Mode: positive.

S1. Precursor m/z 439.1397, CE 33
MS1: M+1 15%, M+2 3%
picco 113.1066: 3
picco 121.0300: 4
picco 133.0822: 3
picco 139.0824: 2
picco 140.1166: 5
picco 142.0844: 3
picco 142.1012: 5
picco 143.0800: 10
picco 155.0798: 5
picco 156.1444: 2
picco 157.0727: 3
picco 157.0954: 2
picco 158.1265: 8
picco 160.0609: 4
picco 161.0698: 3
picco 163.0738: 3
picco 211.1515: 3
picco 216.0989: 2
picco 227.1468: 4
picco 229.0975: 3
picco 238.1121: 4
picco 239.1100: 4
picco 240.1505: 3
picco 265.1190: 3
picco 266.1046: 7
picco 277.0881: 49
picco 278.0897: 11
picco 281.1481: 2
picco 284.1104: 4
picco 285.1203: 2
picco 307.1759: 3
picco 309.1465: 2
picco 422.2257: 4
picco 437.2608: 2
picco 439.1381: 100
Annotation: Losses from the precursor: C6H10O5 to 277.0881. Fragments with one fitting formula: 155.0798 C7H11N2O2+, 143.0800 C6H11N2O2+, 142.0844 C7H12NO2+, 140.1166 C7H14N3+, 113.1066 C6H13N2+. No formula scored well. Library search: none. RT 7.7 min.

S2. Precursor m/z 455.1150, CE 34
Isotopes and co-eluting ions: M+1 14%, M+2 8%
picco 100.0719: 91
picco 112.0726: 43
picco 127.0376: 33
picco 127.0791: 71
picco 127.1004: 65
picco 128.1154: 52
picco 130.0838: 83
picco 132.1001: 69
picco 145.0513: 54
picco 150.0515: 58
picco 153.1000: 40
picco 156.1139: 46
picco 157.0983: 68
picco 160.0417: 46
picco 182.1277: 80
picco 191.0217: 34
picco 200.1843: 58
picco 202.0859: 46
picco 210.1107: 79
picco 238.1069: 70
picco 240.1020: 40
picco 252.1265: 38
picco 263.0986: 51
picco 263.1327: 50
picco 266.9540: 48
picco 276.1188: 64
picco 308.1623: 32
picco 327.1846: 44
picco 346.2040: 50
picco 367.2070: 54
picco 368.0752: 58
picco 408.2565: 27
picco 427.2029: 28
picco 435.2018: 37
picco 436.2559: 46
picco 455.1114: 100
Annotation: Fragments with one fitting formula: 127.0376 C6H7O3+. No formula scored well. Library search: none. RT 7.6 min.

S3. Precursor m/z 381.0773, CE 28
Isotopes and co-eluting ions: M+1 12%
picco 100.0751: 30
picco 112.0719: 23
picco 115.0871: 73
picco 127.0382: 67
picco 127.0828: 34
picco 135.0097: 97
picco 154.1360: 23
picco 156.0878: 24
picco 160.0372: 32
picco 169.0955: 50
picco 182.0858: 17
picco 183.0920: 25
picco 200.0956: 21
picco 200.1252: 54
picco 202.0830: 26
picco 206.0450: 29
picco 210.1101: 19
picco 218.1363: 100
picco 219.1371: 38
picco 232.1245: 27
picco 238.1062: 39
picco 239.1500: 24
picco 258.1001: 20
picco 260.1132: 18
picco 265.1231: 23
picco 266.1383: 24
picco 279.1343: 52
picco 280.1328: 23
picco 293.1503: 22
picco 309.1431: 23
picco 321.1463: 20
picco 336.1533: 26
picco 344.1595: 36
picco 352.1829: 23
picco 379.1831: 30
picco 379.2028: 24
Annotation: Fragments with one fitting formula: 169.0955 C8H13N2O2+, 100.0751 C5H10NO+. No formula scored well. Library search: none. RT 7.5 min.

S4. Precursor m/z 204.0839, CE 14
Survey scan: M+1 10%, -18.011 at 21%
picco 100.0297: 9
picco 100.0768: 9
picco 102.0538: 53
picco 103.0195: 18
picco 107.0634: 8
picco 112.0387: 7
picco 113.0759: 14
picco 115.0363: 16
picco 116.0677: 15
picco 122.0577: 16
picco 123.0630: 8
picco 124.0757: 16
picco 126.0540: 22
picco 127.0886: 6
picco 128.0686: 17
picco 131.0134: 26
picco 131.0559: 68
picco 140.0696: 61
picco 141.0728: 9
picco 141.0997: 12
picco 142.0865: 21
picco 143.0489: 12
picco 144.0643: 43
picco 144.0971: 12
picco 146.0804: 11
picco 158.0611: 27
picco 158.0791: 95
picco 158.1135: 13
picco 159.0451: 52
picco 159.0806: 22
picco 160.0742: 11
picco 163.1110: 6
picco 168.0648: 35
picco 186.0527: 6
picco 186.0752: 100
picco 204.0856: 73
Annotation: Losses from the precursor: CH2O2 to 158.0791. Fragments with one fitting formula: 144.0643 C6H10NO3+, 140.0696 C7H10NO2+, 126.0540 C6H8NO2+, 102.0538 C4H8NO2+. No formula scored well. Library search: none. RT 7.4 min.

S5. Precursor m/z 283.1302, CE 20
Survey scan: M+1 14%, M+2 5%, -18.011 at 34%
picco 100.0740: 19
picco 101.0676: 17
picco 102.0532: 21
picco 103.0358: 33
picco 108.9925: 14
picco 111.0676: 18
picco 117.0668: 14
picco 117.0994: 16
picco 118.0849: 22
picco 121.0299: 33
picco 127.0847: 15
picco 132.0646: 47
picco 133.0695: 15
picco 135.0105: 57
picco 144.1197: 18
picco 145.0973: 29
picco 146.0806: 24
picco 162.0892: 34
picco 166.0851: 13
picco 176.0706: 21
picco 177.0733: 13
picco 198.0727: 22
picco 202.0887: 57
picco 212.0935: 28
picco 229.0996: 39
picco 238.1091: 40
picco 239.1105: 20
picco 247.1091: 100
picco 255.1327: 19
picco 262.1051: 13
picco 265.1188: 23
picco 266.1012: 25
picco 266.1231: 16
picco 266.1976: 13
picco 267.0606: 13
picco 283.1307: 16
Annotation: Ion C10H23N2O5S+, likely [M+H]+ of C10H22N2O5S; structure open. RT 7.5 min.

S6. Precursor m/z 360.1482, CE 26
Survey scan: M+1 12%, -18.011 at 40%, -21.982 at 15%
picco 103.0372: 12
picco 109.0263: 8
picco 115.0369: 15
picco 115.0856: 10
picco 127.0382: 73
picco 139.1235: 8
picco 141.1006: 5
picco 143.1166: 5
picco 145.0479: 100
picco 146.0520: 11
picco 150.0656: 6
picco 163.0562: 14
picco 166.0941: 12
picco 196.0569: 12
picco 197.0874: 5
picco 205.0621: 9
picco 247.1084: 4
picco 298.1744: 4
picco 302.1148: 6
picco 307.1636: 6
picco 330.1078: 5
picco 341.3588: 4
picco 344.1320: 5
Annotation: Fragments with one fitting formula: 145.0479 C6H9O4+, 143.1166 C7H15N2O+, 127.0382 C6H7O3+, 115.0856 C5H11N2O+. No formula scored well. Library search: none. RT 7.6 min.

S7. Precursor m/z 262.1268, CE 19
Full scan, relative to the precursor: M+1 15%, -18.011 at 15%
picco 100.0411: 11
picco 100.0739: 10 (C5H10NO+)
picco 102.0884: 13
picco 108.9948: 12
picco 110.0582: 12 (C6H8NO+)
picco 112.0389: 21 (C5H6NO2+)
picco 112.0756: 13
picco 114.0903: 10 (C6H12NO+)
picco 118.0854: 40 (C5H12NO2+)
picco 122.0578: 17
picco 126.0895: 18 (C7H12NO+)
picco 127.0379: 29 (C6H7O3+)
picco 128.0634: 12
picco 130.0846: 30 (C6H12NO2+)
picco 137.0848: 12
picco 143.0536: 17
picco 144.1174: 10
picco 150.0864: 37
picco 154.0845: 15 (C8H12NO2+)
picco 157.0945: 8
picco 161.0665: 21
picco 166.0806: 9
picco 168.0966: 23
picco 171.0819: 10
picco 172.0945: 12 (C8H14NO3+)
picco 180.1022: 12
picco 192.1315: 8
picco 196.0948: 18 (C10H14NO3+)
picco 198.1094: 19
picco 216.1216: 100 (C10H18NO4+)
picco 233.1272: 8
picco 234.1304: 10 (C10H20NO5+)
picco 244.1155: 48 (C11H18NO5+)
picco 245.0263: 8
picco 247.0718: 13
picco 262.1276: 14 (C11H20NO6+ (precursor))
Annotation: Tentative composition C11H20NO6+. Likely class: Carboxylic acids and derivatives. Estimated probability 0.88. RT 7.7 min.

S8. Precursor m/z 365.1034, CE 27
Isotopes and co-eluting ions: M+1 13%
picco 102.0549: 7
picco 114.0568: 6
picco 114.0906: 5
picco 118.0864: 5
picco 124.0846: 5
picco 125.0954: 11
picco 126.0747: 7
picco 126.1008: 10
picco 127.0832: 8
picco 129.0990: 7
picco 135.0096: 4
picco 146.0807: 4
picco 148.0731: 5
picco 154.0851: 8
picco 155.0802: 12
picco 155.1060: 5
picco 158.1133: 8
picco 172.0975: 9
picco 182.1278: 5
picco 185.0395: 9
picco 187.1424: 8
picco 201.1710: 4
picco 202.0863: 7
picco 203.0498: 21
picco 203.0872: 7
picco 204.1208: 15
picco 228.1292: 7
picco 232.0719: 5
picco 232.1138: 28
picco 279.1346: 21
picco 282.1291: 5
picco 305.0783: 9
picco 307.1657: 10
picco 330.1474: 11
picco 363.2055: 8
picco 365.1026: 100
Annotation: Losses from the precursor: C6H12O6 to 185.0395. Fragments with one fitting formula: 155.0802 C7H11N2O2+, 154.0851 C8H12NO2+, 114.0906 C6H12NO+. No formula scored well. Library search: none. RT 7.4 min.

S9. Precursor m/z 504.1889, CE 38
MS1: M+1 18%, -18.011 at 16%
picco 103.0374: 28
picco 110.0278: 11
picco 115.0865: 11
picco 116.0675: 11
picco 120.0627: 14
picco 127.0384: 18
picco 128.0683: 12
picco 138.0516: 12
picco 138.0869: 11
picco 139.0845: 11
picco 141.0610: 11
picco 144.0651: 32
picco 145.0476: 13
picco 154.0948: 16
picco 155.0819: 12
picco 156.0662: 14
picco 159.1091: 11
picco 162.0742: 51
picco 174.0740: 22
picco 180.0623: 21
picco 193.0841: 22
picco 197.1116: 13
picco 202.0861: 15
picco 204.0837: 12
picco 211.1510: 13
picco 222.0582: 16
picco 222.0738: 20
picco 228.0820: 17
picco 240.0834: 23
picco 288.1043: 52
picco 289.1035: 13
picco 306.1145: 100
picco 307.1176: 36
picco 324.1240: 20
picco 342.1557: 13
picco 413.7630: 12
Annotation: Tentative composition C18H34NO15+. RT 7.6 min.

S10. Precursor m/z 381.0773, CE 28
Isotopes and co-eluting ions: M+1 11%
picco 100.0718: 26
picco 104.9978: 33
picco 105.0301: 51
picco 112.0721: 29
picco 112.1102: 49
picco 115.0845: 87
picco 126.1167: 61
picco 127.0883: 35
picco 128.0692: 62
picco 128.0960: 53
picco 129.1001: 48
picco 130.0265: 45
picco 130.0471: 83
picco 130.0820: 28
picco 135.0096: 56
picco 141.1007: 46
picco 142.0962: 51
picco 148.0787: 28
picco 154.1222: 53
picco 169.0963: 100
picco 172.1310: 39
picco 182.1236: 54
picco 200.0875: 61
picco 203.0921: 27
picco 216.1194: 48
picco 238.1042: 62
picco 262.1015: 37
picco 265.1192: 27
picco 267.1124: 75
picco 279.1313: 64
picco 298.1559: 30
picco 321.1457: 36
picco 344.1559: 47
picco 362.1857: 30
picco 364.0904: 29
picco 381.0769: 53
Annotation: Fragments with one fitting formula: 142.0962 C6H12N3O+, 141.1007 C7H13N2O+, 128.0692 C6H10NO2+. No formula scored well. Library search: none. RT 7.4 min.

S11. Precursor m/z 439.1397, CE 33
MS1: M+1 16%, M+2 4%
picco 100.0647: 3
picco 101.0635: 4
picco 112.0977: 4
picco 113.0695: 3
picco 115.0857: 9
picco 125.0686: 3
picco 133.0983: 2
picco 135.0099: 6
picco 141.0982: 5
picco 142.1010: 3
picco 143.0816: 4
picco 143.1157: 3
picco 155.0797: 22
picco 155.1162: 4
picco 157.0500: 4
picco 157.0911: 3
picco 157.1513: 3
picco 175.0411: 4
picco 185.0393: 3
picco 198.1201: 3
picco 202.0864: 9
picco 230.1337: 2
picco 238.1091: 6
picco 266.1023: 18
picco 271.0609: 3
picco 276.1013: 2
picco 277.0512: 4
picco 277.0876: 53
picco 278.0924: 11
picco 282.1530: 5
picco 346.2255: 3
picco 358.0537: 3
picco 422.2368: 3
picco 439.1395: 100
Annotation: Losses from the precursor: C6H10O5 to 277.0876. Fragments with one fitting formula: 155.1162 C8H15N2O+, 155.0797 C7H11N2O2+, 115.0857 C5H11N2O+. No formula scored well. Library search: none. RT 7.5 min.

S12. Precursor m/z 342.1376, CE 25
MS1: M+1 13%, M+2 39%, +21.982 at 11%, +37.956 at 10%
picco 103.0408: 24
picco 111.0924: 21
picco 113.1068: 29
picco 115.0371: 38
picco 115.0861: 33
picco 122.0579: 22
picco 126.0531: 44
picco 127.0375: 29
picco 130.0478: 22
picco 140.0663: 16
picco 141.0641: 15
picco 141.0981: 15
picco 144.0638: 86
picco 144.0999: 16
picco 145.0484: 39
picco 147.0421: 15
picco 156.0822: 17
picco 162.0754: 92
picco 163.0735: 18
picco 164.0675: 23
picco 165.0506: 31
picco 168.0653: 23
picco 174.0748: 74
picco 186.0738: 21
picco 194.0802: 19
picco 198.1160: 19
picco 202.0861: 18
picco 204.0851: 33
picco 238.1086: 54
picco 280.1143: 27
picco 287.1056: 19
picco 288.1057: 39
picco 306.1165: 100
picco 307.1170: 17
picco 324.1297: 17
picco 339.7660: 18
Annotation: Losses from the precursor: 2 H2O to 306.1165, 3 H2O to 288.1057, C6H12O6 to 162.0754. Fragments with one fitting formula: 174.0748 C7H12NO4+, 162.0754 C7H8N5+, 145.0484 C6H9O4+, 144.0638 C6H10NO3+, 141.0641 C6H9N2O2+, 127.0375 C6H7O3+. Tentative formulas, best first: C13H20N5O6+, score 0.28. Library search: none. RT 7.5 min.

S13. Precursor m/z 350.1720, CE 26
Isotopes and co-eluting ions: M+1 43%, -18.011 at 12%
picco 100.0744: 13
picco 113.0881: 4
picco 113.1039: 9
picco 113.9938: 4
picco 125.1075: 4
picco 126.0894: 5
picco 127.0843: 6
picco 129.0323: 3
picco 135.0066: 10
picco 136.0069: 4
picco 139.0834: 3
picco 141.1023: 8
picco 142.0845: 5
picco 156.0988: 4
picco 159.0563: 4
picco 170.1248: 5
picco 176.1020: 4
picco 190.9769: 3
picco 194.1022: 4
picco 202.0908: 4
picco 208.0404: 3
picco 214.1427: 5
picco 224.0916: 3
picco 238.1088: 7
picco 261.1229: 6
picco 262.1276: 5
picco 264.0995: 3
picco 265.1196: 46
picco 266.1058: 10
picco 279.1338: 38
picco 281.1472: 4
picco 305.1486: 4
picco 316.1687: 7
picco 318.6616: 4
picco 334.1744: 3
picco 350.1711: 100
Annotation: Fragments with one fitting formula: 142.0845 C7H12NO2+, 100.0744 C5H10NO+. No formula scored well. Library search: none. RT 7.7 min.

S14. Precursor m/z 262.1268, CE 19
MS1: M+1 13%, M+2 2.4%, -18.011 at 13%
picco 100.0404: 14
picco 100.0717: 6
picco 102.0286: 11
picco 102.0891: 41
picco 110.0961: 20 (C7H12N+)
picco 112.0386: 15 (C5H6NO2+)
picco 114.0898: 13 (C6H12NO+)
picco 116.0666: 6
picco 118.0847: 24 (C5H12NO2+)
picco 122.9494: 8
picco 125.1048: 14
picco 126.0897: 20 (C7H12NO+)
picco 127.0376: 9 (C6H7O3+)
picco 127.0840: 6
picco 129.0157: 13
picco 129.0989: 8
picco 130.0852: 43 (C6H12NO2+)
picco 138.0898: 12 (C8H12NO+)
picco 143.0564: 31
picco 144.0547: 10 (C10H8O+•)
picco 144.0966: 11
picco 145.0511: 7
picco 150.0905: 19 (C9H12NO+)
picco 161.0654: 11
picco 168.0976: 17
picco 170.1147: 10
picco 196.0955: 51 (C10H14NO3+)
picco 198.1106: 57 (C10H16NO3+)
picco 216.1220: 100
picco 218.0334: 7
picco 226.1417: 7
picco 232.0970: 6
picco 234.1302: 18
picco 243.1019: 6
picco 244.1163: 56 (C11H18NO5+)
picco 262.1288: 13 (C11H20NO6+ (precursor))
Annotation: The ion is C11H20NO6+. Likely class: Carboxylic acids and derivatives. Estimated probability 0.97. RT 7.5 min.
Ranked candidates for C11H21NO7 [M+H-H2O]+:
  CC(C)C(NCC(=O)C(O)C(O)C(O)CO)C(=O)O, p=0.26
  CC(C)C(NC(C=O)C(O)C(O)C(O)CO)C(=O)O, p=0.12
  N-(1-Deoxy-1-fructosyl)valine, CC(C)C(NCC1(O)OC(CO)C(O)C1O)C(=O)O, p=0.07
  other, p=0.55

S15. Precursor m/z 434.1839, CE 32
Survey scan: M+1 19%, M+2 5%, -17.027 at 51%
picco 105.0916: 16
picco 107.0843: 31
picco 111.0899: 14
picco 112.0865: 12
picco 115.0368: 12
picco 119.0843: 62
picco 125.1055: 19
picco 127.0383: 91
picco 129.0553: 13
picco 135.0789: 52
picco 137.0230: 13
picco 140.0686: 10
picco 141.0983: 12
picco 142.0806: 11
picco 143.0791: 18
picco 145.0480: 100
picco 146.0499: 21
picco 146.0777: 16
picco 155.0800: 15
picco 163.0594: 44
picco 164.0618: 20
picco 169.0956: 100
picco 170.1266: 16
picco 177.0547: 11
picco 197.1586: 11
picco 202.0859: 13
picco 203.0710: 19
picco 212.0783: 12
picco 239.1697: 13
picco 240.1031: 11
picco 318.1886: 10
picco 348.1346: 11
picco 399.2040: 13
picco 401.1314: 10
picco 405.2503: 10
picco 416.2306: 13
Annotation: Fragments with one fitting formula: 169.0956 C8H13N2O2+, 163.0594 C7H7N4O+, 155.0800 C7H11N2O2+, 145.0480 C6H9O4+, 135.0789 C9H11O+, 119.0843 C9H11+, 107.0843 C8H11+. No formula scored well. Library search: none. RT 7.7 min.

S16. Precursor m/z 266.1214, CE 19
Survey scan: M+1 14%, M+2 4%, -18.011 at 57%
picco 100.0749: 7 (C5H10NO+)
picco 102.0533: 5 (C4H8NO2+)
picco 104.0687: 16 (C4H10NO2+)
picco 109.0276: 14 (C6H5O2+)
picco 110.0606: 8
picco 116.0703: 22 (C5H10NO2+)
picco 120.0695: 5
picco 121.0302: 14
picco 126.0525: 9
picco 128.0678: 15
picco 130.1194: 6
picco 135.0090: 17
picco 143.0533: 5
picco 144.0632: 15 (C6H10NO3+)
picco 152.0687: 5 (C8H10NO2+)
picco 156.0617: 7
picco 158.0429: 4
picco 162.0755: 7
picco 163.0830: 5
picco 164.0676: 7
picco 166.0527: 4
picco 166.0854: 12 (C9H12NO2+)
picco 168.0988: 12
picco 174.0739: 11 (C7H12NO4+)
picco 176.0544: 5 (C6H10NO5+)
picco 182.0790: 23 (C9H12NO3+)
picco 183.0826: 4
picco 184.0930: 5
picco 194.0780: 8
picco 212.0917: 16
picco 213.0942: 4
picco 220.0956: 8
picco 229.8789: 5
picco 230.0994: 64 (C10H16NO5+)
picco 248.1105: 100 (C10H18NO6+)
picco 266.1205: 28 (C10H20NO7+ (precursor))
Annotation: Tentative composition C10H20NO7+. This ion alone may not settle the call. Estimated probability 0.70. RT 7.5 min.

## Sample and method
Organism: Homo sapiens
MS platform: Agilent 6550 QTOF
Material: follicular fluid
Clinical group: unexplained infertility
Method: HILIC positive mode
Sample: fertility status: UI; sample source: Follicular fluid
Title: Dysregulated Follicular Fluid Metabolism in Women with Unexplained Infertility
